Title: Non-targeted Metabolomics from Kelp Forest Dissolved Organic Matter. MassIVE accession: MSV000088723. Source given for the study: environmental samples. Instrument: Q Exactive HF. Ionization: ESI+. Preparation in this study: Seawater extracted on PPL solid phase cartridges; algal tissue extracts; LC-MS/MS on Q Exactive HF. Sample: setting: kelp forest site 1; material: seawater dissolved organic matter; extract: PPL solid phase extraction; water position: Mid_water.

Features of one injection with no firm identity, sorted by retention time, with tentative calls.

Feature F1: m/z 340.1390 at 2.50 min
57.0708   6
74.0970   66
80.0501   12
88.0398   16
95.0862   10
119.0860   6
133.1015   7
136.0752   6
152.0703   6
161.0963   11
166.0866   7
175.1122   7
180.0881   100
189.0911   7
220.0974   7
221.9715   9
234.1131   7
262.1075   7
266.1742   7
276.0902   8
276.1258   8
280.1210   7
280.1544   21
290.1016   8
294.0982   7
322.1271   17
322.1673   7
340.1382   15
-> Likely formula C16H21NO7 ([M+H]+, ion C16H22NO7+). Estimated probability 0.79.
Annotated peaks: 57.0708 C4H9+; 74.0970 C4H12N+; 80.0501 C5H6N+; 88.0398 C3H6NO2+; 95.0862 C7H11+; 119.0860 C9H11+; 133.1015 C10H13+; 136.0752 C8H10NO+; 152.0703 C8H10NO2+; 161.0963 C11H13O+; 166.0866 C9H12NO2+; 175.1122 C12H15O+; 189.0911 C12H13O2+; 220.0974 C12H14NO3+; 234.1131 C13H16NO3+; 262.1075 C14H16NO4+ loss of C2H6O3; 294.0982 C14H16NO6+ loss of C2H6O; 340.1382 C16H22NO7+ precursor

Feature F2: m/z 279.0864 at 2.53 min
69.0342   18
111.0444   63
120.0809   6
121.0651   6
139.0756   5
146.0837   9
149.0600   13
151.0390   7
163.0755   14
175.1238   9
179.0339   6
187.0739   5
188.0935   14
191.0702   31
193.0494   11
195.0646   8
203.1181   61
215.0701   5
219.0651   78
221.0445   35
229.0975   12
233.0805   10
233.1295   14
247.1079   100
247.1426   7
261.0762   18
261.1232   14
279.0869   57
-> Composition C14H15O6+; not identified further. Estimated probability 0.99.
Annotated peaks: 69.0342 C4H5O+; 111.0444 C6H7O2+; 121.0651 C8H9O+; 139.0756 C8H11O2+; 149.0600 C9H9O2+; 151.0390 C8H7O3+; 163.0755 C10H11O2+; 179.0339 C9H7O4+; 191.0702 C11H11O3+ loss of C3H4O3; 193.0494 C10H9O4+ loss of C4H6O2; 215.0701 C13H11O3+ loss of CH2O2 + H2O; 219.0651 C12H11O4+ loss of C2H4O2; 221.0445 C11H9O5+ loss of C3H6O; 233.0805 C13H13O4+ loss of CH2O2; 261.0762 C14H13O5+ loss of H2O; 279.0869 C14H15O6+ precursor

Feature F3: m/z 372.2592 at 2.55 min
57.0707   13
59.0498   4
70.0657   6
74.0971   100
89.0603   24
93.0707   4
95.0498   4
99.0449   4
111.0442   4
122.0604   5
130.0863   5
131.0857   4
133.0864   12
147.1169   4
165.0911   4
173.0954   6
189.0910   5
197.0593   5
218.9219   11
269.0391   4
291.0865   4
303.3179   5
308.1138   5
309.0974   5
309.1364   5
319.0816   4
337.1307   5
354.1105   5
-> Composition C16H38NO8+; not identified further. A better scan would help confirm this. Estimated probability 0.95.
Annotated peaks: 57.0707 C4H9+; 89.0603 C4H9O2+; 95.0498 C6H7O+; 99.0449 C5H7O2+; 131.0857 C10H11+; 133.0864 C6H13O3+; 147.1169 C11H15+; 189.0910 C12H13O2+

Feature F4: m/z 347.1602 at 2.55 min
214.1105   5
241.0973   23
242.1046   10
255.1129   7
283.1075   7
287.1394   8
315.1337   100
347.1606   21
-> [M+H]+ of C18H22N2O5; a weak lead is COc1cc(-c2nc3c(n2O)C(=O)CC(C)(C)C3)cc(OC)c1OC or something close to it. Estimated probability 0.52.
Annotated peaks: 241.0973 C14H13N2O2+; 255.1129 C15H15N2O2+ loss of C3H8O3; 283.1075 C16H15N2O3+ loss of C2H8O2; 287.1394 C16H19N2O3+ loss of C2H4O2; 315.1337 C17H19N2O4+ loss of CH4O; 347.1606 C18H23N2O5+ precursor

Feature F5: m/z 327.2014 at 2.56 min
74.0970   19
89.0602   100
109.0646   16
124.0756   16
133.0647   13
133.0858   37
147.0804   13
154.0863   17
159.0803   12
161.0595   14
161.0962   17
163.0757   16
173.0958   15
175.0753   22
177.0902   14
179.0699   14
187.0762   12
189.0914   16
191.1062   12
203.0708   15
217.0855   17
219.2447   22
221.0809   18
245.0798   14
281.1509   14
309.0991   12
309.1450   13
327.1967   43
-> Tentatively heptaethylene glycol, OCCOCCOCCOCCOCCOCCOCCO (C14H30O8, [M+H]+). Estimated probability 0.62.
Structure candidates for C14H30O8 [M+H]+, most likely first: 0.62 heptaethylene glycol, OCCOCCOCCOCCOCCOCCOCCO; 0.03 CCOC(O)COCCOCCOCCOCCOCCO; 0.35 none of these
Annotated peaks: 89.0602 C4H9O2+; 109.0646 C7H9O+; 133.0647 C9H9O+; 133.0858 C6H13O3+; 147.0804 C10H11O+; 159.0803 C11H11O+; 161.0595 C10H9O2+; 161.0962 C11H13O+; 163.0757 C10H11O2+; 173.0958 C12H13O+; 175.0753 C11H11O2+; 179.0699 C10H11O3+

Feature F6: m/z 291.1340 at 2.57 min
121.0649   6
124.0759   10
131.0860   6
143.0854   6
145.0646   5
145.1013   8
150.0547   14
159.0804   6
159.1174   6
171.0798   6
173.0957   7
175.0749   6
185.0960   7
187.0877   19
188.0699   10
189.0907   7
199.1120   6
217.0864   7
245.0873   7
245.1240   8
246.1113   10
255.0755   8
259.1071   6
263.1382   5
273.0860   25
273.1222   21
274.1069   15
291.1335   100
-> Tentative composition C15H19N2O4+. A better scan would help confirm this. Estimated probability 0.81.
Annotated peaks: 121.0649 C8H9O+; 124.0759 C7H10NO+; 131.0860 C10H11+; 143.0854 C11H11+; 145.0646 C10H9O+; 145.1013 C11H13+; 150.0547 C8H8NO2+; 159.0804 C11H11O+; 159.1174 C12H15+; 171.0798 C12H11O+; 173.0957 C12H13O+; 175.0749 C11H11O2+; 185.0960 C13H13O+; 187.0877 C11H11N2O+; 189.0907 C12H13O2+; 199.1120 C14H15O+ loss of CH4N2O3; 217.0864 C13H13O3+ loss of C2H6N2O; 291.1335 C15H19N2O4+ precursor

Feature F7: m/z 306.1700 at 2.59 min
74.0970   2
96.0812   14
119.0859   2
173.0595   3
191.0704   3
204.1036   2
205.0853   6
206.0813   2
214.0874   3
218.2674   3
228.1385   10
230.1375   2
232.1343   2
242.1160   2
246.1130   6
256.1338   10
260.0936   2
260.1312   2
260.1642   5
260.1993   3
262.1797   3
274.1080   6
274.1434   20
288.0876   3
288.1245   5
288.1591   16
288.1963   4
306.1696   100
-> Likely formula C17H23NO4 ([M+H]+, ion C17H24NO4+). Estimated probability 0.85.
Annotated peaks: 74.0970 C4H12N+; 96.0812 C6H10N+; 119.0859 C9H11+; 173.0595 C11H9O2+; 191.0704 C11H11O3+; 206.0813 C11H12NO3+; 228.1385 C15H18NO+ loss of C2H6O3; 232.1343 C14H18NO2+ loss of C3H6O2; 246.1130 C14H16NO3+ loss of C3H8O; 256.1338 C16H18NO2+ loss of CH6O2; 260.1642 C16H22NO2+ loss of CH2O2; 262.1797 C16H24NO2+ loss of CO2; 274.1434 C16H20NO3+ loss of CH4O; 288.1591 C17H22NO3+ loss of H2O; 306.1696 C17H24NO4+ precursor

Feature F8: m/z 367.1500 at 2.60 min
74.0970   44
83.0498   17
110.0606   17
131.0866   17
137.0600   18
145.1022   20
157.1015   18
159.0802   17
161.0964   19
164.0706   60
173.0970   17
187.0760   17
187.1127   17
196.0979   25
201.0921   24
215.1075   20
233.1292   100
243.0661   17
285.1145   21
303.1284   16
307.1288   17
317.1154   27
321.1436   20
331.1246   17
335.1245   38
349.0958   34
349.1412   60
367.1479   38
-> Tentative composition C17H23N2O7+. A better scan would help confirm this. Estimated probability 0.80.
Annotated peaks: 74.0970 C4H12N+; 83.0498 C5H7O+; 110.0606 C6H8NO+; 131.0866 C10H11+; 137.0600 C8H9O2+; 145.1022 C11H13+; 157.1015 C12H13+; 159.0802 C11H11O+; 161.0964 C11H13O+; 164.0706 C9H10NO2+; 173.0970 C12H13O+; 187.0760 C12H11O2+; 187.1127 C13H15O+; 196.0979 C10H14NO3+; 201.0921 C13H13O2+; 215.1075 C14H15O2+; 233.1292 C13H17N2O2+; 243.0661 C14H11O4+; 307.1288 C15H19N2O5+ loss of C2H4O2; 335.1245 C16H19N2O6+ loss of CH4O; 349.1412 C17H21N2O6+ loss of H2O; 367.1479 C17H23N2O7+ precursor

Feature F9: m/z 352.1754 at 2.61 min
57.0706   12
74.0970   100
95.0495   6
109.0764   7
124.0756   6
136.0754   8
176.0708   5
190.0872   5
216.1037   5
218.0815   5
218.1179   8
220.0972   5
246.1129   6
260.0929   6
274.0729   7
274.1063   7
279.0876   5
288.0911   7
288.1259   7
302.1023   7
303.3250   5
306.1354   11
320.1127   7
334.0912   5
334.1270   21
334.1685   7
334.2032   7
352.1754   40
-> Tentative composition C18H26NO6+. Estimated probability 0.85.
Structure candidates for C18H25NO6 [M+H]+, most likely first: 0.11 Retrorsine, CC=C1CC(C)C(O)(CO)C(=O)OCC2=CCN3CCC(OC1=O)C23; 0.08 Anacrotine, CC=C1CC(C)C(C)(O)C(=O)OCC2=CCN3CC(O)C(OC1=O)C23; 0.04 Senecionine N-oxide, CC=C1CC(C)C(C)(O)C(=O)OCC2=CC[N+]3([O-])CCC(OC1=O)C23; 0.04 CCCN1c2cc(OC)c(OC)cc2C(O)=C(CC(=O)OCC)C1O; 0.73 none of these
Annotated peaks: 57.0706 C4H9+; 74.0970 C4H12N+; 95.0495 C6H7O+; 124.0756 C7H10NO+; 136.0754 C8H10NO+; 176.0708 C10H10NO2+; 190.0872 C11H12NO2+; 218.0815 C12H12NO3+; 218.1179 C13H16NO2+; 220.0972 C12H14NO3+; 246.1129 C14H16NO3+; 279.0876 C14H15O6+ loss of C4H11N; 352.1754 C18H26NO6+ precursor

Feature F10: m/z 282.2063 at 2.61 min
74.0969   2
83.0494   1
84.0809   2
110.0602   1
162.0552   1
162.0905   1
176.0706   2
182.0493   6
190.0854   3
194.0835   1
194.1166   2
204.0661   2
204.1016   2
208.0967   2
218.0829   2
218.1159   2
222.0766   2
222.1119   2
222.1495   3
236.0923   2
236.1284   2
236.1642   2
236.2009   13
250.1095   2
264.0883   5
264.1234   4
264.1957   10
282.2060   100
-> Composition C16H28NO3+; not identified further.

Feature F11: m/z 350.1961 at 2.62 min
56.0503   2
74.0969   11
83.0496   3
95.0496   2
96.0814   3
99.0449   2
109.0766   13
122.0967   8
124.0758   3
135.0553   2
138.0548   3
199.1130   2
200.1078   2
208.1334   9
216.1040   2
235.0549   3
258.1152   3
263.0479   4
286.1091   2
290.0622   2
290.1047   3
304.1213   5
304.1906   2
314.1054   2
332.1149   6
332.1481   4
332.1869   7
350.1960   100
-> Tentative composition C19H28NO5+. Estimated probability 0.60.
Annotated peaks: 56.0503 C3H6N+; 74.0969 C4H12N+; 83.0496 C5H7O+; 95.0496 C6H7O+; 96.0814 C6H10N+; 99.0449 C5H7O2+; 122.0967 C8H12N+; 124.0758 C7H10NO+; 138.0548 C7H8NO2+; 199.1130 C14H15O+; 200.1078 C13H14NO+; 208.1334 C12H18NO2+; 304.1906 C18H26NO3+ loss of CH2O2; 332.1869 C19H26NO4+ loss of H2O; 350.1960 C19H28NO5+ precursor

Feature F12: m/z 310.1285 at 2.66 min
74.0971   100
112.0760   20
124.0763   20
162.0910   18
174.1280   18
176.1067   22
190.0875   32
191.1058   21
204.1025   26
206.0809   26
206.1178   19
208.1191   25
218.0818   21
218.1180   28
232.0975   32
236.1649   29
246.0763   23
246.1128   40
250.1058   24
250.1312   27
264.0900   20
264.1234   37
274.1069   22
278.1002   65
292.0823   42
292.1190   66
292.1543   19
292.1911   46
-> Likely formula C15H19NO6 ([M+H]+, ion C15H20NO6+). Estimated probability 0.79.
Annotated peaks: 74.0971 C4H12N+; 112.0760 C6H10NO+; 124.0763 C7H10NO+; 162.0910 C10H12NO+; 174.1280 C12H16N+; 176.1067 C11H14NO+; 190.0875 C11H12NO2+; 204.1025 C12H14NO2+; 206.0809 C11H12NO3+; 206.1178 C12H16NO2+; 218.0818 C12H12NO3+ loss of C3H8O3; 218.1180 C13H16NO2+ loss of C2H4O4; 232.0975 C13H14NO3+ loss of C2H6O3; 246.0763 C13H12NO4+ loss of C2H8O2; 246.1128 C14H16NO3+ loss of CH2O2 + H2O; 264.1234 C14H18NO4+ loss of CH2O2; 292.1190 C15H18NO5+ loss of H2O

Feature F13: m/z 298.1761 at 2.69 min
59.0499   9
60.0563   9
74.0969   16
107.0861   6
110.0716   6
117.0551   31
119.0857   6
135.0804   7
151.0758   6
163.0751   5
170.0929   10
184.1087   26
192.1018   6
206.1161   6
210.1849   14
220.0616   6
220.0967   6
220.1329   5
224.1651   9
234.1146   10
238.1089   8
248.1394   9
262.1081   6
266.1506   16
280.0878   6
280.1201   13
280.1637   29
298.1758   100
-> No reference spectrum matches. No formula scored well. Mass differences fit CH4O to 266.1506. Small ions: 170.0929 C7H12N3O2+, 151.0758 C9H11O2+, 135.0804 C9H11O+, 119.0857 C9H11+, 117.0551 C5H9O3+, 110.0716 C5H8N3+, 107.0861 C8H11+, 74.0969 C4H12N+. Commonly read as 110.0716 (histidine immonium), though other structures fit.

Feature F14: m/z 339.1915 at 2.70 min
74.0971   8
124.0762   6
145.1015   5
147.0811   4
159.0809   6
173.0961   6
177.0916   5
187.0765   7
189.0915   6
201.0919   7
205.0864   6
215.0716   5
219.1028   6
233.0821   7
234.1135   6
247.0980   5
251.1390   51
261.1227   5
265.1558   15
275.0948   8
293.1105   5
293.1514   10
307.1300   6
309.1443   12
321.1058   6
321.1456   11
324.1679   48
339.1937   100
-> Tentative composition C17H27N2O5+. A better scan would help confirm this. Estimated probability 0.77.
Annotated peaks: 74.0971 C4H12N+; 124.0762 C7H10NO+; 145.1015 C11H13+; 147.0811 C10H11O+; 159.0809 C11H11O+; 173.0961 C12H13O+; 177.0916 C11H13O2+; 189.0915 C12H13O2+; 205.0864 C12H13O3+; 219.1028 C13H15O3+; 234.1135 C13H16NO3+; 247.0980 C14H15O4+ loss of C3H12N2O; 251.1390 C13H19N2O3+ loss of C4H8O2; 265.1558 C14H21N2O3+ loss of C3H6O2; 309.1443 C15H21N2O5+ loss of C2H6; 324.1679 C16H24N2O5+•; 339.1937 C17H27N2O5+ precursor

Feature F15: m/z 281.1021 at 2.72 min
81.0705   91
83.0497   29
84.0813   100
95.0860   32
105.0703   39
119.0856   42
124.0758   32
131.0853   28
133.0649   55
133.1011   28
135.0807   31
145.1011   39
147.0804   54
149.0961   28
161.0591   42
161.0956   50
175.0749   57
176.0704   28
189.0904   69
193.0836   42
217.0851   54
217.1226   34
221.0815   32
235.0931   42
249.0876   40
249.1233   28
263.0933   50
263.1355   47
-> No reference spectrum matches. No formula scored well. Mass differences fit C2H4O2 to 221.0815, C6H8O6 to 105.0703. Small ions: 149.0961 C10H13O+, 147.0804 C10H11O+, 145.1011 C11H13+, 135.0807 C9H11O+, 133.1011 C10H13+, 124.0758 C7H10NO+, 119.0856 C9H11+, 105.0703 C8H9+, 95.0860 C7H11+, 84.0813 C5H10N+, 83.0497 C5H7O+, 81.0705 C6H9+. Commonly read as 84.0813 (lysine or pipecolate immonium), though other structures fit.

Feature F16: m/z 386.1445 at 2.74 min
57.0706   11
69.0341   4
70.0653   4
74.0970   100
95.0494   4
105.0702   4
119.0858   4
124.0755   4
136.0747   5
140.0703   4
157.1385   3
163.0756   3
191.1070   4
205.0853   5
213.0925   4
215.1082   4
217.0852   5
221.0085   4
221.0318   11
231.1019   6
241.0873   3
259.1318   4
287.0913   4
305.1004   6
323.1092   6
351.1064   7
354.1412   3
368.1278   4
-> Tentative composition C17H24NO9+. A better scan would help confirm this. Estimated probability 0.88.
Annotated peaks: 57.0706 C4H9+; 191.1070 C12H15O2+; 221.0318 C10H7NO5+•; 231.1019 C14H15O3+

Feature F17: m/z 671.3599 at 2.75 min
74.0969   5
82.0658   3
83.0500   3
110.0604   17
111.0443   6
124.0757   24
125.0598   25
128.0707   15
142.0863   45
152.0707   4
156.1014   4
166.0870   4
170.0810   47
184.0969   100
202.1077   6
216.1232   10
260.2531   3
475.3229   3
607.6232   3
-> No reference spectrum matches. Ranked ion formulas (unconfirmed): C29H55N2O15+, score 0.19. Small ions: 142.0863 C7H12NO2+, 128.0707 C6H10NO2+, 125.0598 C7H9O2+, 124.0757 C7H10NO+, 111.0443 C6H7O2+, 110.0604 C6H8NO+, 74.0969 C4H12N+.

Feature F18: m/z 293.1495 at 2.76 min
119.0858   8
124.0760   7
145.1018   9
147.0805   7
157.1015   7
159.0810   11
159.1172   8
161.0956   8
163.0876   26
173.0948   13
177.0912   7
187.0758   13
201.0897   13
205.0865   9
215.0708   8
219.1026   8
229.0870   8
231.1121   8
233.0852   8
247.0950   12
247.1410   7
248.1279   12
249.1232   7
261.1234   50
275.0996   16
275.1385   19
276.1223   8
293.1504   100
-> Tentative composition C15H21N2O4+. Estimated probability 0.72.
Structure candidates for C15H20N2O4 [M+H]+, most likely first: 0.08 Epiderstatin, CC1CC(C)C(O)=NC1=CC(=O)CC1CC(=O)N=C(O)C1; 0.04 COC(O)C1(C)C(C#N)=C(N)OC2=C1C(=O)CC(C)(C)C2; 0.88 none of these
Annotated peaks: 119.0858 C9H11+; 124.0760 C7H10NO+; 145.1018 C11H13+; 147.0805 C10H11O+; 157.1015 C12H13+; 159.0810 C11H11O+; 159.1172 C12H15+; 161.0956 C11H13O+; 163.0876 C9H11N2O+; 177.0912 C11H13O2+; 187.0758 C12H11O2+; 205.0865 C12H13O3+ loss of C3H8N2O; 215.0708 C13H11O3+ loss of C2H10N2O; 219.1026 C13H15O3+ loss of C2H6N2O; 229.0870 C14H13O3+ loss of CH8N2O; 248.1279 C14H18NO3+ loss of CH3NO; 249.1232 C13H17N2O3+ loss of C2H4O; 261.1234 C14H17N2O3+ loss of CH4O; 293.1504 C15H21N2O4+ precursor

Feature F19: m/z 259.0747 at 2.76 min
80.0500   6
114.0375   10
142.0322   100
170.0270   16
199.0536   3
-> Likely formula C10H14N2O4S ([M+H]+, ion C10H15N2O4S+). Likely class: Carboxylic acids and derivatives. Estimated probability 0.87.
Annotated peaks: 80.0500 C5H6N+; 114.0375 C5H8NS+; 142.0322 C6H8NOS+; 170.0270 C7H8NO2S+ loss of C3H7NO2
